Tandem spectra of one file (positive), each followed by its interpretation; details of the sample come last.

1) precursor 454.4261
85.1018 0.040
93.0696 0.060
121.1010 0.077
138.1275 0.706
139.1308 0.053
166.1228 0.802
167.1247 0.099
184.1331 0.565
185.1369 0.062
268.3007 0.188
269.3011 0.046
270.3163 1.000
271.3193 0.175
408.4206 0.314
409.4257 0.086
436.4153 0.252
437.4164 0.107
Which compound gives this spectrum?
Tentatively 10-(octadecylamino)-10-oxodecanoic acid, CCCCCCCCCCCCCCCCCCNC(=O)CCCCCCCCC(=O)O or a related isomer (C28H55NO3, [M+H]+). Class: Fatty Acyls. Eluted at 554 s.
Candidates for C28H55NO3 [M+H]+, with the chance of each: 10-(octadecylamino)-10-oxodecanoic acid, CCCCCCCCCCCCCCCCCCNC(=O)CCCCCCCCC(=O)O, p=0.69 | something else, p=0.31
Annotated peaks: 85.1018: C6H13+ | 93.0696: C7H9+ | 121.1010: C9H13+ | 138.1275: C9H16N+ | 166.1228: C10H16NO+ | 184.1331: C10H18NO2+ | 268.3007: C18H38N+ | 270.3163: C18H40N+ | 408.4206: C27H54NO+ | 436.4153: C28H54NO2+

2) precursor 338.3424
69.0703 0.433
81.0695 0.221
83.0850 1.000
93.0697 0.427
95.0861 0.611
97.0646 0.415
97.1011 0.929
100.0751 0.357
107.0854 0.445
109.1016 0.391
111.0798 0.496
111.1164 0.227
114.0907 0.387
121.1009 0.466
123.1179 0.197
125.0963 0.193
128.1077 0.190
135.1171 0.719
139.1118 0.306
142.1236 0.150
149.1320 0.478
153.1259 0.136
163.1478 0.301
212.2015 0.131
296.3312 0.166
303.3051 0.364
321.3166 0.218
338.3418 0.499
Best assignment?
Ion C22H44NO+, likely [M+H]+ of C22H43NO; structure open. Class: Fatty Acyls. Eluted at 557 s.
Annotated peaks: 69.0703: C5H9+ | 81.0695: C6H9+ | 83.0850: C6H11+ | 93.0697: C7H9+ | 95.0861: C7H11+ | 97.0646: C6H9O+ | 97.1011: C7H13+ | 100.0751: C5H10NO+ | 107.0854: C8H11+ | 109.1016: C8H13+ | 111.0798: C7H11O+ | 111.1164: C8H15+ | 114.0907: C6H12NO+ | 121.1009: C9H13+ | 125.0963: C8H13O+ | 128.1077: C7H14NO+ | 135.1171: C10H15+ | 139.1118: C9H15O+ | 142.1236: C8H16NO+ | 149.1320: C11H17+ | 163.1478: C12H19+ | 212.2015: C13H26NO+ | 296.3312: C20H42N+ | 303.3051: C22H39+ | 321.3166: C22H41O+ | 338.3418: C22H44NO+ precursor

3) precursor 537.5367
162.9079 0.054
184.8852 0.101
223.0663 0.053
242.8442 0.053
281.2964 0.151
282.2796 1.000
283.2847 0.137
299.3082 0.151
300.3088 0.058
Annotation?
Tentatively N-[2-(hexadecanoylamino)ethyl]hexadecanamide, CCCCCCCCCCCCCCCC(=O)NCCNC(=O)CCCCCCCCCCCCCCC or a related isomer (C34H68N2O2, [M+H]+). A better scan would help confirm this. Eluted at 564 s.
Candidates for C34H68N2O2 [M+H]+, with the chance of each: N-[2-(hexadecanoylamino)ethyl]hexadecanamide, CCCCCCCCCCCCCCCC(=O)NCCNC(=O)CCCCCCCCCCCCCCC, p=0.70 | something else, p=0.30
Annotated peaks: 281.2964: C18H37N2+ | 282.2796: C18H36NO+

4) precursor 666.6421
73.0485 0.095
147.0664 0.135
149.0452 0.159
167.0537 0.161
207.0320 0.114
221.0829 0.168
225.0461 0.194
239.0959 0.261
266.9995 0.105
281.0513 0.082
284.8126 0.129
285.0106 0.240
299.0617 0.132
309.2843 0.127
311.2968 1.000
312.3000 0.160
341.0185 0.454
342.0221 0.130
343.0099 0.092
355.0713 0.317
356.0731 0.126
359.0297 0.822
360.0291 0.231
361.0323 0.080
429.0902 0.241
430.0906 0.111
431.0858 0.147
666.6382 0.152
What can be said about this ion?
Likely siloxane background ion. Eluted at 571 s.

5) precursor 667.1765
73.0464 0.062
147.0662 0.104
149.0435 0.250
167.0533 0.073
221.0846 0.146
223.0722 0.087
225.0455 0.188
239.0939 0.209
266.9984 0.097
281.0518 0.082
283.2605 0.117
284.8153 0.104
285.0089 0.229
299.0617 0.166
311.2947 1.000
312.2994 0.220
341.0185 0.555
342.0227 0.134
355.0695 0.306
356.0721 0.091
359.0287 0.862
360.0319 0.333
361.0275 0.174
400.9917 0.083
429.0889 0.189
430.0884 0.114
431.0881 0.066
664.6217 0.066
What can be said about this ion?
Likely siloxane background ion. Eluted at 573 s.

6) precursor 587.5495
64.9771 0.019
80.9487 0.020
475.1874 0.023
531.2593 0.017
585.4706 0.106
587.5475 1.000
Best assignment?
Ion formula C36H72N2NaO2+; adduct and structure open. Another ion of the same compound would help confirm this. Eluted at 594 s.

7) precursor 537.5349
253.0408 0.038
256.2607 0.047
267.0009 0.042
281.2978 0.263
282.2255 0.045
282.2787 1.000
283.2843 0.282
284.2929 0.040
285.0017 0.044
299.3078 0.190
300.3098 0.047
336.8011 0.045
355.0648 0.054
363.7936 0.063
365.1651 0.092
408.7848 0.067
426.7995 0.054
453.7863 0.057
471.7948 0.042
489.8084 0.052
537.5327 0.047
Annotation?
Tentatively N-[2-(hexadecanoylamino)ethyl]hexadecanamide, CCCCCCCCCCCCCCCC(=O)NCCNC(=O)CCCCCCCCCCCCCCC or a related isomer (C34H68N2O2, [M+H]+). Class: Fatty Acyls. Eluted at 603 s.
Candidates for C34H68N2O2 [M+H]+, with the chance of each: N-[2-(hexadecanoylamino)ethyl]hexadecanamide, CCCCCCCCCCCCCCCC(=O)NCCNC(=O)CCCCCCCCCCCCCCC, p=0.64 | something else, p=0.36
Annotated peaks: 282.2787: C18H36NO+ | 537.5327: C34H69N2O2+ precursor

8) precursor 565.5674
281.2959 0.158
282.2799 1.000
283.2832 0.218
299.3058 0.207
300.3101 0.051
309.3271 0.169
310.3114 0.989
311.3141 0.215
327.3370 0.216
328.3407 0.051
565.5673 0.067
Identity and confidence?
Likely N-[2-(hexadecanoylamino)ethyl]octadecanamide, CCCCCCCCCCCCCCCCCC(=O)NCCNC(=O)CCCCCCCCCCCCCCC or a close isomer (C36H72N2O2, [M+H]+). Class: Fatty Acyls. Eluted at 603 s.
Candidates for C36H72N2O2 [M+H]+, with the chance of each: N-[2-(hexadecanoylamino)ethyl]octadecanamide, CCCCCCCCCCCCCCCCCC(=O)NCCNC(=O)CCCCCCCCCCCCCCC, p=0.73 | something else, p=0.27
Annotated peaks: 281.2959: C18H37N2+ | 282.2799: C18H36NO+ | 299.3058: C18H39N2O+ | 309.3271: C20H41N2+ | 310.3114: C20H40NO+ | 327.3370: C20H43N2O+ | 565.5673: C36H73N2O2+ precursor

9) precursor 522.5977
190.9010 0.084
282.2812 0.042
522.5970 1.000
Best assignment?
Best ion formula, uncertain: C36H76N+. A better scan would help confirm this. Eluted at 606 s.

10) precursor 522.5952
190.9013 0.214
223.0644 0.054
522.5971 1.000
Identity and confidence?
Likely inorganic or metal-containing ion. Eluted at 621 s.

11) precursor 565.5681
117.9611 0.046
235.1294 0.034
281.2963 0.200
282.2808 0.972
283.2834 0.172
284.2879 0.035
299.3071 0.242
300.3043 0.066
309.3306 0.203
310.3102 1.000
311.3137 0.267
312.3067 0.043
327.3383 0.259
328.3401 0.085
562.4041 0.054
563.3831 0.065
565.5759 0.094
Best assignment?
Best ion formula, uncertain: C36H73N2O2+. The call may need more than this one scan. Eluted at 634 s.
Candidates for C36H72N2O2 [M+H]+, with the chance of each: N-[2-(hexadecanoylamino)ethyl]octadecanamide, CCCCCCCCCCCCCCCCCC(=O)NCCNC(=O)CCCCCCCCCCCCCCC, p=0.11 | CCCCCCCCCCCCCCCC(=O)NCCN(CC)C(=O)CCCCCCCCCCCCCCC (in silico), p=0.05 | something else, p=0.84
Annotated peaks: 281.2963: C18H37N2+ | 299.3071: C18H39N2O+ | 310.3102: C20H40NO+ | 327.3383: C20H43N2O+

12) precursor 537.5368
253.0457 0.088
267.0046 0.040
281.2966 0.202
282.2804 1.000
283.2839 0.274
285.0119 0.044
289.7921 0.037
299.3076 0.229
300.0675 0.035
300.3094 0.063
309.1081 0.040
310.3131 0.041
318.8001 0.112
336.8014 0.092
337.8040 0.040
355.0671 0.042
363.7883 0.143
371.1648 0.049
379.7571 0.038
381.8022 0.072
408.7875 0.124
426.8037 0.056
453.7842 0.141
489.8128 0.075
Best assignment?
Tentatively N-[2-(hexadecanoylamino)ethyl]hexadecanamide, CCCCCCCCCCCCCCCC(=O)NCCNC(=O)CCCCCCCCCCCCCCC or a related isomer (C34H68N2O2, [M+H]+). A better scan would help confirm this. Eluted at 637 s.
Candidates for C34H68N2O2 [M+H]+, with the chance of each: N-[2-(hexadecanoylamino)ethyl]hexadecanamide, CCCCCCCCCCCCCCCC(=O)NCCNC(=O)CCCCCCCCCCCCCCC, p=0.68 | something else, p=0.32
Annotated peaks: 281.2966: C18H37N2+ | 282.2804: C18H36NO+

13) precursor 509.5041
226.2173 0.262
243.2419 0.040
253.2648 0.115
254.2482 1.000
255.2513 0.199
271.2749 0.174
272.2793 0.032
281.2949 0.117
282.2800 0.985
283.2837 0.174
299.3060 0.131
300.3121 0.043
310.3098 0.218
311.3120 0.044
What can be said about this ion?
Tentatively N-[2-(tetradecanoylamino)ethyl]hexadecanamide, CCCCCCCCCCCCCCCC(=O)NCCNC(=O)CCCCCCCCCCCCC or a related isomer (C32H64N2O2, [M+H]+). Class: Fatty Acyls. Eluted at 643 s.
Candidates for C32H64N2O2 [M+H]+, with the chance of each: N-[2-(tetradecanoylamino)ethyl]hexadecanamide, CCCCCCCCCCCCCCCC(=O)NCCNC(=O)CCCCCCCCCCCCC, p=0.50 | something else, p=0.50
Annotated peaks: 226.2173: C14H28NO+ | 243.2419: C14H31N2O+ | 253.2648: C16H33N2+ | 254.2482: C16H32NO+ | 271.2749: C16H35N2O+ | 281.2949: C18H37N2+ | 282.2800: C18H36NO+ | 299.3060: C18H39N2O+ | 310.3098: C20H40NO+

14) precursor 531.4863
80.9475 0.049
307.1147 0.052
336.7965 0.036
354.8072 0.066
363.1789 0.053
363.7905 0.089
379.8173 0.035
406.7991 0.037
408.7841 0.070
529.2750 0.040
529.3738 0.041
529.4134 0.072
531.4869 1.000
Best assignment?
Ion formula C32H64N2NaO2+; adduct and structure open. Another ion of the same compound would help confirm this. Eluted at 644 s.

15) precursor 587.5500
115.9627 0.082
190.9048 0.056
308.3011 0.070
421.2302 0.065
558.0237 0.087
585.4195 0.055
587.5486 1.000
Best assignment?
Likely inorganic or metal-containing ion. A better scan would help confirm this. Eluted at 667 s.

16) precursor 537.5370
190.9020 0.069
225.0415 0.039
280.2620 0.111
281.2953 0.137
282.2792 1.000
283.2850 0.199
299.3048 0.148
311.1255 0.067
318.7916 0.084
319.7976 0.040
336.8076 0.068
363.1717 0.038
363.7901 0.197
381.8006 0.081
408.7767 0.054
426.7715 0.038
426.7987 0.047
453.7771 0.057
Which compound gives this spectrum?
Tentatively N-[2-(hexadecanoylamino)ethyl]hexadecanamide, CCCCCCCCCCCCCCCC(=O)NCCNC(=O)CCCCCCCCCCCCCCC or a related isomer (C34H68N2O2, [M+H]+). Class: Fatty Acyls. Eluted at 667 s.
Candidates for C34H68N2O2 [M+H]+, with the chance of each: N-[2-(hexadecanoylamino)ethyl]hexadecanamide, CCCCCCCCCCCCCCCC(=O)NCCNC(=O)CCCCCCCCCCCCCCC, p=0.63 | something else, p=0.37
Annotated peaks: 280.2620: C18H34NO+ | 281.2953: C18H37N2+ | 282.2792: C18H36NO+ | 299.3048: C18H39N2O+

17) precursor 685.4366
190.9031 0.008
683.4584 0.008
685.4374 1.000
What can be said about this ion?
Ion formula C42H63NaO4P+; adduct and structure open. Another ion of the same compound would help confirm this. Eluted at 677 s.

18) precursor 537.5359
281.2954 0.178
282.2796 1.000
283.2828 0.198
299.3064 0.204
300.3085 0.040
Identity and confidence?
Tentatively N-[2-(hexadecanoylamino)ethyl]hexadecanamide, CCCCCCCCCCCCCCCC(=O)NCCNC(=O)CCCCCCCCCCCCCCC or a related isomer (C34H68N2O2, [M+H]+). Eluted at 692 s.
Candidates for C34H68N2O2 [M+H]+, with the chance of each: N-[2-(hexadecanoylamino)ethyl]hexadecanamide, CCCCCCCCCCCCCCCC(=O)NCCNC(=O)CCCCCCCCCCCCCCC, p=0.68 | something else, p=0.32
Annotated peaks: 281.2954: C18H37N2+ | 282.2796: C18H36NO+ | 299.3064: C18H39N2O+

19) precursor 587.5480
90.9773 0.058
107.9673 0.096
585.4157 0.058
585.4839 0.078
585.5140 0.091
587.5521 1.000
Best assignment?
Likely inorganic or metal-containing ion. Eluted at 698 s.

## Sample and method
Organism or sample type: Acinonyx jubatus
Mass spectrometer: maXis
Preparation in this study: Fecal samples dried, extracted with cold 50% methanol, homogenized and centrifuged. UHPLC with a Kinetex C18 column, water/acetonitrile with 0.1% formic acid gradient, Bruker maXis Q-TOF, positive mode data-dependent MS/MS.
Material: feces
Method: C18 UHPLC, maXis Q-TOF, positive mode
Treatment: diet transition phase 2
Extract: 50% methanol
Title: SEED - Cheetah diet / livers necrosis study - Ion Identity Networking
Keywords: cheetah, liver, diet, food, fecal
Repository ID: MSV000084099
